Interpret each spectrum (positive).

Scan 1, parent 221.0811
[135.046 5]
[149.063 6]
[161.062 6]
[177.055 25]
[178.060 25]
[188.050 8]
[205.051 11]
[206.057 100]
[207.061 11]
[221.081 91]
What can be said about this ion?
C12H13O4+; most likely C12H12O4 as [M+H]+. No structure assigned. This scan alone may not settle the call. Confidence 0.92. Observed at 4.4 min.
Peak assignments: 177.055: C10H9O3+ loss of C2H4O | 206.057: C11H10O4+• | 221.081: C12H13O4+ (precursor)

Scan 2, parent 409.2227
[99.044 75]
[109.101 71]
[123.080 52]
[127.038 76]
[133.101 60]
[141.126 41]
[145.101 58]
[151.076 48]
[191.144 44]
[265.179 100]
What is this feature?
Tentative composition C22H33O7+. Confidence 0.70. Observed at 4.4 min.
Peak assignments: 99.044: C5H7O2+ | 109.101: C8H13+ | 123.080: C8H11O+ | 127.038: C6H7O3+ | 133.101: C10H13+ | 145.101: C11H13+ | 151.076: C9H11O2+ | 191.144: C13H19O+ | 265.179: C16H25O3+

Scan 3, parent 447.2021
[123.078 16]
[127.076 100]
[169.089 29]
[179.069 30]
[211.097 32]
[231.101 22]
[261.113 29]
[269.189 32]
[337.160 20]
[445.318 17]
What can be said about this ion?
Tentative composition C24H31O8+. Confidence 0.88. Observed at 4.3 min.
Peak assignments: 127.076: C7H11O2+ | 211.097: C11H15O4+ | 231.101: C14H15O3+ | 261.113: C15H17O4+

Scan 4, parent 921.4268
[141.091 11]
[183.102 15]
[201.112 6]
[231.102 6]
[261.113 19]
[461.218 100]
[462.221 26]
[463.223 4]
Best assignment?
C50H65O16+; most likely C25H32O8 as [2M+H]+. No structure assigned. This ion alone may not settle the call. Confidence 0.80. Observed at 4.5 min.
Peak assignments: 141.091: C8H13O2+ | 183.102: C10H15O3+ | 201.112: C10H17O4+ | 231.102: C14H15O3+ | 261.113: C15H17O4+ | 461.218: C25H33O8+

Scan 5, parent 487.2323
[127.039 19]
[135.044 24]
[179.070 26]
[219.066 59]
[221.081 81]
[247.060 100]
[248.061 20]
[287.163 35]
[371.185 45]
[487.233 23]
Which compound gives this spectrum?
By mass alone: 127.039 C6H7O3+. Formula: undetermined. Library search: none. Observed at 4.2 min.

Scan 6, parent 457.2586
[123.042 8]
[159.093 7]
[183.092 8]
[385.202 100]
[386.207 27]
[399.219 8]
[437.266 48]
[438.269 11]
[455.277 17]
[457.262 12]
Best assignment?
Tentative composition C27H37O6+. Observed at 3.9 min.

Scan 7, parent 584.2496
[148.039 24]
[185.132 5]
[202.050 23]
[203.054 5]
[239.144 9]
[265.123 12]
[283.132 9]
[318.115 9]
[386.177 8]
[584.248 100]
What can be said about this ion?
[M+H]+ of C31H37NO10; best candidate, uncertain: Pyripyropene A, CC(=O)OCC1(C)C(OC(C)=O)CCC2(C)C1CC(OC(C)=O)C1(C)Oc3cc(-c4cccnc4)oc(=O)c3C(O)C21. Likely class: Steroids and steroid derivatives. Confidence 0.52. Observed at 4.2 min.
Peak assignments: 148.039: C8H6NO2+ | 185.132: C14H17+ | 202.050: C11H8NO3+ | 239.144: C17H19O+ | 283.132: C18H19O3+ | 584.248: C31H38NO10+ (precursor)
Ranked candidates for C31H37NO10 [M+H]+: Pyripyropene A, CC(=O)OCC1(C)C(OC(C)=O)CCC2(C)C1CC(OC(C)=O)C1(C)Oc3cc(-c4cccnc4)oc(=O)c3C(O)C21 0.52 | CC(=O)OCC1(C)C(OC(C)=O)CCC2(C)C1CC(OC(C)=O)C1(C)Oc3cc(-c4ccncc4)oc(=O)c3C(O)C21 0.07 | CC(=O)OCC1(C)C(OC(C)=O)CCC2(C)C1CC(OC(C)=O)C1(C)Oc3cc(-c4ccccn4)oc(=O)c3C(O)C21 0.05 | none of these 0.36

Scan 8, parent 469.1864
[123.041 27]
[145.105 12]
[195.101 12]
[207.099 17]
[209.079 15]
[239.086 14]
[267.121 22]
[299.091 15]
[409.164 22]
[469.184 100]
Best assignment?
Mass differences fit C2H4O2 to 409.164. Formula: undetermined. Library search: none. Observed at 4.3 min.

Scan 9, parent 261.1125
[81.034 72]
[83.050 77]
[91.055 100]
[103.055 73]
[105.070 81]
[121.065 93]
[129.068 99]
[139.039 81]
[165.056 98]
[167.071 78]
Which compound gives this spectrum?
C15H17O4+; most likely C15H16O4 as [M+H]+. No structure assigned. Confidence 0.88. Observed at 3.9 min.
Peak assignments: 81.034: C5H5O+ | 91.055: C7H7+ | 103.055: C8H7+ | 105.070: C8H9+ | 121.065: C8H9O+ | 139.039: C7H7O3+ | 165.056: C9H9O3+ loss of C6H8O | 167.071: C9H11O3+ loss of C6H6O
Ranked candidates for C15H16O4 [M+H]+: Citreopyrone D, COc1cc(=O)oc(C=CC=CC=CC(C)=O)c1C 0.30 | none of these 0.70

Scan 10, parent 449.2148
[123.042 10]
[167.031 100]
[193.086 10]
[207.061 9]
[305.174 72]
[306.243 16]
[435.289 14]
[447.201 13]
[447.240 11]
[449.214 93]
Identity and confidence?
Tentative composition C22H34NaO8+. Confidence 0.80. Observed at 4.1 min.
Peak assignments: 167.031: C6H8NaO4+ | 193.086: C11H13O3+ | 305.174: C18H25O4+ | 449.214: C22H34NaO8+ (precursor)

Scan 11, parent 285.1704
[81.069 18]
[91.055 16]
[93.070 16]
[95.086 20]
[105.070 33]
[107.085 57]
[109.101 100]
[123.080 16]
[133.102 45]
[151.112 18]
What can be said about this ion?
Tentative composition C15H25O5+. Confidence 0.59. Observed at 4.2 min.
Peak assignments: 81.069: C6H9+ | 91.055: C7H7+ | 93.070: C7H9+ | 95.086: C7H11+ | 105.070: C8H9+ | 107.085: C8H11+ | 109.101: C8H13+ | 123.080: C8H11O+ | 133.102: C10H13+ | 151.112: C10H15O+

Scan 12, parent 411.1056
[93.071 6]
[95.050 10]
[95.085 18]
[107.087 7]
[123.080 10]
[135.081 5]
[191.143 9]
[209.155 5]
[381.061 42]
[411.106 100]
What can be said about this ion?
C20H20NaO8+; most likely C20H20O8 as [M+Na]+. No structure assigned. Confidence 0.78. Observed at 4.2 min.
Peak assignments: 93.071: C7H9+ | 95.050: C6H7O+ | 95.085: C7H11+ | 123.080: C8H11O+ | 135.081: C9H11O+ | 411.106: C20H20NaO8+ (precursor)
Ranked candidates for C20H20O8 [M+Na]+: Myricetin 3,7,3',4',5'-O-Methylether, COc1cc(O)c2c(=O)c(OC)c(-c3cc(OC)c(OC)c(OC)c3)oc2c1 0.07 | Artemetin, COc1ccc(-c2oc3cc(OC)c(OC)c(O)c3c(=O)c2OC)cc1OC 0.04 | none of these 0.89

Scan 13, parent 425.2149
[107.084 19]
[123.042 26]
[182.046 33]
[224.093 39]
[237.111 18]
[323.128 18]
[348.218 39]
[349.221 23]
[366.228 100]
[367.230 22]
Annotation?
Tentative composition C20H34NaO8+. This spectrum alone may not be enough to confirm it. Observed at 4.3 min.

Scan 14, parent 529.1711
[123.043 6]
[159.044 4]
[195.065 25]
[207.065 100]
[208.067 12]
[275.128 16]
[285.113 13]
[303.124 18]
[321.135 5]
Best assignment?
[M+H]+ of C27H28O11; best candidate, uncertain: COc1c(C)c2c(c(O)c1CC=C(C)CCC(=O)OC1c3cc(O)cc(O)c3C(=O)OC1(C)O)C(=O)OC2. Confidence 0.50. Observed at 4.4 min.
Peak assignments: 159.044: C10H7O2+ | 195.065: C10H11O4+ | 207.065: C11H11O4+ | 275.128: C16H19O4+ | 285.113: C17H17O4+
Ranked candidates for C27H28O11 [M+H]+: COc1c(C)c2c(c(O)c1CC=C(C)CCC(=O)OC1c3cc(O)cc(O)c3C(=O)OC1(C)O)C(=O)OC2 0.50 | COc1c(CC=C(C)CCC(=O)OC2c3cc(O)cc(O)c3C(=O)OC2(C)O)c(O)c(C)c2c1C(=O)OC2 (in silico) 0.04 | none of these 0.46

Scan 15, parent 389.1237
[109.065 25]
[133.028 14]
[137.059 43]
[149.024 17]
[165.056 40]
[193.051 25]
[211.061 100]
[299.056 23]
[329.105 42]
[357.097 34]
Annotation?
Likely 3-O-methylfunicone, CC=Cc1occ(C(=O)c2c(OC)cc(OC)cc2C(=O)OC)c(=O)c1OC (C20H20O8, [M+H]+). Confidence 0.81. Observed at 4.2 min.
Peak assignments: 109.065: C7H9O+ | 133.028: C8H5O2+ | 149.024: C8H5O3+ | 165.056: C9H9O3+ | 211.061: C10H11O5+ | 299.056: C16H11O6+ loss of C4H10O2 | 357.097: C19H17O7+ loss of CH4O
Ranked candidates for C20H20O8 [M+H]+: 3-O-methylfunicone, CC=Cc1occ(C(=O)c2c(OC)cc(OC)cc2C(=O)OC)c(=O)c1OC 0.81 | COC(=O)c1cc(OC)c(C2OC(=O)c3c(OC)cc(OC)cc32)c(OC)c1 0.06 | none of these 0.13

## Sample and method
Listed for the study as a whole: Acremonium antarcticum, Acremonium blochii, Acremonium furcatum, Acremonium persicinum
Acquired on: impact HD
Preparation in this study: Fungi grown on Cheerios-based medium, extracted, analysed by LC-MS/MS on a Bruker impact HD QTOF.
Medium: Cheerios-based medium
Method: LC-MS/MS, Bruker impact HD
Data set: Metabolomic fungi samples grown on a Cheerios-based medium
Keywords: Metabolomic, fungi, Microbes, Cheerios
